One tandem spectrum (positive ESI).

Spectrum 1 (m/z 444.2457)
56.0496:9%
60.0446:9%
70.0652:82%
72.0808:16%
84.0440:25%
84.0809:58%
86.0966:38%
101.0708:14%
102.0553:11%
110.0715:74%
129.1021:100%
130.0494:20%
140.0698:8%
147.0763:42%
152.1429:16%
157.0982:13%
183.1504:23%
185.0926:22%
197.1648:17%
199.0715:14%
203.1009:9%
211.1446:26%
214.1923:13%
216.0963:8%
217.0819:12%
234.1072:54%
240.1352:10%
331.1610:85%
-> Low-mass fragments fit 152.1429 C10H18N+, 147.0763 C5H11N2O3+, 130.0494 C5H8NO3+, 129.1021 C6H13N2O+, 110.0715 C5H8N3+, 102.0553 C4H8NO2+, 101.0708 C4H9N2O+, 86.0966 C5H12N+, 84.0809 C5H10N+, 84.0440 C4H6NO+, 72.0808 C4H10N+, 70.0652 C4H8N+, 60.0446 C2H6NO+, 56.0496 C3H6N+. Ranked ion formulas (unconfirmed): C19H34N5O7+ (86% of fragment height). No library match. The spectrum may be mixed. RT = 4.0 min Collision energy 32.

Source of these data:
Organism: Homo sapiens
Acquired on: Thermo Q Exactive HF-X Orbitrap
Sample metadata: birth outcome: Not-live birth; material: seminal plasma; clinical group: low semen quality; chromatography: Reversed phase; Acquity UPLC HSS T3 C18 (100 x 2.1mm, 1.8um)
Dataset: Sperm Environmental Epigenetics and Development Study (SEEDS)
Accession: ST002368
